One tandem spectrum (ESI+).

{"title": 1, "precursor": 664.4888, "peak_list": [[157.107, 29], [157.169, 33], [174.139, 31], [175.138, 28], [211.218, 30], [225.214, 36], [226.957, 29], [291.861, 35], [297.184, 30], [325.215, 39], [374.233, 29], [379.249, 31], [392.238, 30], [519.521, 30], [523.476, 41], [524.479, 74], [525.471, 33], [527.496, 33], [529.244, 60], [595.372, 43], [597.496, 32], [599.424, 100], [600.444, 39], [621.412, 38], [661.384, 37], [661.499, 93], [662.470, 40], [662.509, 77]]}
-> Tentative composition C35H71NO8P+. Some main peaks are unassigned, so the spectrum may be mixed. tR 46.5 min.

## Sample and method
Organism: Mus musculus
Mass spectrometer: maXis
Material: feces
Title: Autism MIA mouse model 20140808
